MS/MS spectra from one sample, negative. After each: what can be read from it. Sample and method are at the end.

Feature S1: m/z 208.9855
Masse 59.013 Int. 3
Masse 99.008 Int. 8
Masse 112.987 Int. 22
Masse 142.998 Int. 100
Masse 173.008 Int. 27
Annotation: Tentatively Dehydroascorbic acid, O=C1OC(C(O)CO)C(=O)C1=O (C6H6O6, [M+Cl]-). (p = 0.53). It comes off at 290 s. Collision energy 30.
Fragment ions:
99.008: C4H3O3-
112.987: C4HO4- loss of C2H5ClO2
142.998: C5H3O5- loss of CH3ClO
173.008: C6H5O6- loss of HCl
Ranked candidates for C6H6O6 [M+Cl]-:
Dehydroascorbic acid, O=C1OC(C(O)CO)C(=O)C1=O 53%
not listed 47%

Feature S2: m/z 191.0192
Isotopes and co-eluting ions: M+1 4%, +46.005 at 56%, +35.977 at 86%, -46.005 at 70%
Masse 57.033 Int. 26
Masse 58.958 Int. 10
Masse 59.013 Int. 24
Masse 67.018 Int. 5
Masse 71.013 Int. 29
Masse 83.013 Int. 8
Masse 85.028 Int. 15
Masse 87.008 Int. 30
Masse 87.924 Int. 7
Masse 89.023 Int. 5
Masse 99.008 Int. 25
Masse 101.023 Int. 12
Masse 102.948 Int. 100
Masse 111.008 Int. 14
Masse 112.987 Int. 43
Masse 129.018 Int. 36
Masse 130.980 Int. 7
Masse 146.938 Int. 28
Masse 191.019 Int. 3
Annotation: Composition C6H7O7-; not identified further. (p = 1.00). It comes off at 290 s. Collision energy 30.
Fragment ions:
57.033: C3H5O-
59.013: C2H3O2-
67.018: C4H3O-
71.013: C3H3O2-
83.013: C4H3O2-
85.028: C4H5O2-
87.008: C3H3O3-
89.023: C3H5O3-
99.008: C4H3O3- loss of C2H4O4
101.023: C4H5O3- loss of C2H2O4
111.008: C5H3O3- loss of CH4O4
112.987: C4HO4- loss of C2H6O3
129.018: C5H5O4- loss of CH2O3
191.019: C6H7O7- precursor

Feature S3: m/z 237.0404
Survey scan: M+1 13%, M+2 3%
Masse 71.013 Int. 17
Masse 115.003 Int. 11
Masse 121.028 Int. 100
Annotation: Tentatively 2-(benzoyloxy)butanedioic acid, O=C(O)CC(OC(=O)c1ccccc1)C(=O)O (C11H10O6, [M-H]-). Class: Benzene and substituted derivatives. (p = 0.70). It comes off at 291 s. Collision energy 30.
Fragment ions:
71.013: C3H3O2-
115.003: C4H3O4-
121.028: C7H5O2-
Ranked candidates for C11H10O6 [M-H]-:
2-(benzoyloxy)butanedioic acid, O=C(O)CC(OC(=O)c1ccccc1)C(=O)O 70%
not listed 30%

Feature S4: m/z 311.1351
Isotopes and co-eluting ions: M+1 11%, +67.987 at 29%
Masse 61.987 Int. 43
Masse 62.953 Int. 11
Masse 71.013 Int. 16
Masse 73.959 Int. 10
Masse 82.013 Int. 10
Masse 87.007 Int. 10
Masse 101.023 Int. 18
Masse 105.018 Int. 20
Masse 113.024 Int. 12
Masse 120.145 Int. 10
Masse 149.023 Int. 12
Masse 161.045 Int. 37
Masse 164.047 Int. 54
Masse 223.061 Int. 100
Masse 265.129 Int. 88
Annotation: Best ion formula, uncertain: C12H23O9-. (p = 0.75). It comes off at 291 s. Collision energy 30.
Fragment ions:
71.013: C3H3O2-
87.007: C3H3O3-
101.023: C4H5O3-
105.018: C3H5O4-
113.024: C5H5O3-
149.023: C8H5O3-
161.045: C6H9O5-
223.061: C11H11O5- loss of CH12O4
265.129: C11H21O7- loss of CH2O2

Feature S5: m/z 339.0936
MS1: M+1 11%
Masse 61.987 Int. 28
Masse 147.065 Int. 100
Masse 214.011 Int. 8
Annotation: Tentative formulas, best first: C13H15N4O7- (92% of fragment height). It comes off at 291 s. Collision energy 30.

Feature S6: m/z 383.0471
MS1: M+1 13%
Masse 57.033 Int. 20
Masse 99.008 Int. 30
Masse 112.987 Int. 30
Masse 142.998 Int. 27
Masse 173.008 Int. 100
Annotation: Best ion formula, uncertain: C12H15O14-. This scan alone may not settle the call. (p = 0.81). It comes off at 291 s. Collision energy 30.
Fragment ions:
57.033: C3H5O-
99.008: C4H3O3-
112.987: C4HO4-
142.998: C5H3O5-
173.008: C6H5O6-
Ranked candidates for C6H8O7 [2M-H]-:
5-[(1S)-1,2-dihydroxyethyl]-3,4,5-trihydroxyfuran-2-one, O=C1OC(O)(C(O)CO)C(O)=C1O 14%
5-[(1S)-1,2-dihydroxyethyl]-3,3-dihydroxyoxolane-2,4-dione, O=C1OC(C(O)CO)C(=O)C1(O)O 11%
1-(hydroxymethyl)ethane-1,1,2-tricarboxylic acid, O=C(O)CC(CO)(C(=O)O)C(=O)O 3%
not listed 72%

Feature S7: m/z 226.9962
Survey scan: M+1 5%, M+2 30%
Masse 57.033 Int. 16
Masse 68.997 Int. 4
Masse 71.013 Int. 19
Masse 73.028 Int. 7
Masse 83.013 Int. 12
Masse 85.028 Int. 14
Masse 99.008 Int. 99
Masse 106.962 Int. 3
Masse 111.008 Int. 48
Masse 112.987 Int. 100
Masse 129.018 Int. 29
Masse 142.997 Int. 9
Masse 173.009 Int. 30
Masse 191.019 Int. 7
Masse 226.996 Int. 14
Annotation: Likely formula C6H9ClO7 ([M-H]-, ion C6H8ClO7-). (p = 0.81). It comes off at 292 s. Collision energy 30.
Fragment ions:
57.033: C3H5O-
71.013: C3H3O2-
73.028: C3H5O2-
83.013: C4H3O2-
85.028: C4H5O2-
99.008: C4H3O3-
111.008: C5H3O3-
112.987: C4HO4-
129.018: C5H5O4- loss of CH3ClO3
142.997: C5H3O5- loss of CH5ClO2
173.009: C6H5O6- loss of H3ClO
191.019: C6H7O7- loss of HCl
226.996: C6H8ClO7- precursor
Ranked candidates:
O=C1OC(C(O)CO)C2(O)OC12O as [M+Cl]- 8%
5-[(1S)-1,2-dihydroxyethyl]-4-hydroperoxyoxolane-2,3-dione, O=C1OC(C(O)CO)C(OO)C1=O as [M+Cl]- 7%
5-[(1S)-1,2-dihydroxyethyl]-3,3-dihydroxyoxolane-2,4-dione, O=C1OC(C(O)CO)C(=O)C1(O)O as [M+Cl]- 6%
O=C(O)C(O)C(O)C(Cl)C(O)C(=O)O as [M-H]- (in silico) 4%
not listed 75%

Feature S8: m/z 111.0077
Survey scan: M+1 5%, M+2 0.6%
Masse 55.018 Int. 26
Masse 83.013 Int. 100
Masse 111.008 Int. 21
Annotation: Likely formula C5H4O3 ([M-H]-, ion C5H3O3-). This scan alone may not settle the call. (p = 0.81). It comes off at 292 s. Collision energy 30.
Fragment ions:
55.018: C3H3O- loss of C2O2
83.013: C4H3O2- loss of CO
111.008: C5H3O3- precursor
Ranked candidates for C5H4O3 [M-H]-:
3-hydroxy-2H-pyran-2-one, O=c1occcc1O 19%
3-Hydroxy-4H-pyran-4-one, O=c1ccocc1O 6%
4-hydroxyfuran-3-carbaldehyde, O=Cc1cocc1O 5%
5-hydroxyfuran-2-carbaldehyde, O=Cc1ccc(O)o1 4%
not listed 66%

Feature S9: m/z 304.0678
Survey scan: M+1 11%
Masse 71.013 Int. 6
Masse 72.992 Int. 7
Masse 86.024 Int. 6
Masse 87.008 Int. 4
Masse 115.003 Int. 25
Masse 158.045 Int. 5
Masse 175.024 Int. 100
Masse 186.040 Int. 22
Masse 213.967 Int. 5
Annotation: Likely formula C11H15NO9 ([M-H]-, ion C11H14NO9-). (p = 0.77). It comes off at 293 s. Collision energy 30.
Fragment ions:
71.013: C3H3O2-
72.992: C2HO3-
86.024: C3H4NO2-
115.003: C4H3O4-
158.045: C6H8NO4-
175.024: C6H7O6-
186.040: C7H8NO5-

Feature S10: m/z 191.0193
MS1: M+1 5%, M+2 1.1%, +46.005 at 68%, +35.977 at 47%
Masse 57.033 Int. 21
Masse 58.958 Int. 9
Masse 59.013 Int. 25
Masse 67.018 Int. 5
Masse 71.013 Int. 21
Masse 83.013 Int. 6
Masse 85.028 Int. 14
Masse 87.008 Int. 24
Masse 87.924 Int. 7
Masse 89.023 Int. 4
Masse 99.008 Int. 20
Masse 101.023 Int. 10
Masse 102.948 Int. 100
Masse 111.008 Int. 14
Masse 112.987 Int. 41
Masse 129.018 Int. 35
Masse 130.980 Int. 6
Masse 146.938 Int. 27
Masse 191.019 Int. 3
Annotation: Composition C6H7O7-; not identified further. (p = 1.00). It comes off at 294 s. Collision energy 30.
Fragment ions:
57.033: C3H5O-
59.013: C2H3O2-
67.018: C4H3O-
71.013: C3H3O2-
83.013: C4H3O2-
85.028: C4H5O2-
87.008: C3H3O3-
99.008: C4H3O3- loss of C2H4O4
101.023: C4H5O3- loss of C2H2O4
111.008: C5H3O3- loss of CH4O4
112.987: C4HO4- loss of C2H6O3
129.018: C5H5O4- loss of CH2O3
191.019: C6H7O7- precursor

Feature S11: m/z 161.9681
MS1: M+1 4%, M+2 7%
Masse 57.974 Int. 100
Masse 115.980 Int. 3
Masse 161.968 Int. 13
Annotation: Likely inorganic or metal-containing ion. (p = 0.80). It comes off at 294 s. Collision energy 30.

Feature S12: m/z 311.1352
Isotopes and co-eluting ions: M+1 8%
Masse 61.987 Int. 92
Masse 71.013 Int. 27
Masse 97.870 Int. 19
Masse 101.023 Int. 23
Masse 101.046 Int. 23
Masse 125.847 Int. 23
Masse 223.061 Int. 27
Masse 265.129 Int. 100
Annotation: Best ion formula, uncertain: C12H23O9-. This scan alone may not settle the call. (p = 0.86). It comes off at 295 s. Collision energy 30.
Fragment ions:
71.013: C3H3O2-
101.023: C4H5O3-
223.061: C11H11O5- loss of CH12O4
265.129: C11H21O7- loss of CH2O2

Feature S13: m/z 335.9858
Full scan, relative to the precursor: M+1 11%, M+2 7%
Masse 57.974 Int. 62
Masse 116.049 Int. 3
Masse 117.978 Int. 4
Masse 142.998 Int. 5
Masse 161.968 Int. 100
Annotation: Likely inorganic or metal-containing ion. (p = 0.80). It comes off at 295 s. Collision energy 30.

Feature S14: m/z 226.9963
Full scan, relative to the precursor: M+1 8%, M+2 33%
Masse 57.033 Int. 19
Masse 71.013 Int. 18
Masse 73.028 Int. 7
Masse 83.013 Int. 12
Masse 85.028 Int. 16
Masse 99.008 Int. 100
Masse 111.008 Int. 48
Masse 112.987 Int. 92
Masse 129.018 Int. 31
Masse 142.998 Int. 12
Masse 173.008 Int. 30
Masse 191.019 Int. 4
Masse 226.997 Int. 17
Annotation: Likely formula C6H9ClO7 ([M-H]-, ion C6H8ClO7-). (p = 0.81). It comes off at 296 s. Collision energy 30.
Fragment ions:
57.033: C3H5O-
71.013: C3H3O2-
73.028: C3H5O2-
83.013: C4H3O2-
85.028: C4H5O2-
99.008: C4H3O3-
111.008: C5H3O3-
112.987: C4HO4-
129.018: C5H5O4- loss of CH3ClO3
142.998: C5H3O5- loss of CH5ClO2
173.008: C6H5O6- loss of H3ClO
191.019: C6H7O7- loss of HCl
226.997: C6H8ClO7- precursor
Ranked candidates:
O=C1OC(C(O)CO)C2(O)OC12O as [M+Cl]- 8%
5-[(1S)-1,2-dihydroxyethyl]-4-hydroperoxyoxolane-2,3-dione, O=C1OC(C(O)CO)C(OO)C1=O as [M+Cl]- 7%
5-[(1S)-1,2-dihydroxyethyl]-3,3-dihydroxyoxolane-2,4-dione, O=C1OC(C(O)CO)C(=O)C1(O)O as [M+Cl]- 6%
O=C(O)C(O)C(O)C(Cl)C(O)C(=O)O as [M-H]- (in silico) 4%
not listed 75%

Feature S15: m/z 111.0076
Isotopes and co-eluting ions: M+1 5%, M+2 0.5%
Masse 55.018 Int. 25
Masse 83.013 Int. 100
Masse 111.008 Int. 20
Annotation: Likely formula C5H4O3 ([M-H]-, ion C5H3O3-). This scan alone may not settle the call. (p = 0.81). It comes off at 296 s. Collision energy 30.
Fragment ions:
55.018: C3H3O- loss of C2O2
83.013: C4H3O2- loss of CO
111.008: C5H3O3- precursor
Ranked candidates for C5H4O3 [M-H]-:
3-hydroxy-2H-pyran-2-one, O=c1occcc1O 19%
3-Hydroxy-4H-pyran-4-one, O=c1ccocc1O 6%
4-hydroxyfuran-3-carbaldehyde, O=Cc1cocc1O 5%
5-hydroxyfuran-2-carbaldehyde, O=Cc1ccc(O)o1 4%
not listed 66%

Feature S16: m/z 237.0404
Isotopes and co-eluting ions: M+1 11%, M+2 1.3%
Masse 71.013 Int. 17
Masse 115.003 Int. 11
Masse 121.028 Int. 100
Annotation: Tentatively 2-(benzoyloxy)butanedioic acid, O=C(O)CC(OC(=O)c1ccccc1)C(=O)O (C11H10O6, [M-H]-). Class: Benzene and substituted derivatives. (p = 0.70). It comes off at 297 s. Collision energy 30.
Fragment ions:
71.013: C3H3O2-
115.003: C4H3O4-
121.028: C7H5O2-
Ranked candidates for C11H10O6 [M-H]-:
2-(benzoyloxy)butanedioic acid, O=C(O)CC(OC(=O)c1ccccc1)C(=O)O 70%
not listed 30%

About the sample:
Sample origin: Arabidopsis thaliana
Mass spectrometer: Thermo Q Exactive HF hybrid Orbitrap
Material: plant tissue
Method: HILIC amide, negative mode
Dataset: Arabidopsis Nit1 knockout metabolomics
Accession: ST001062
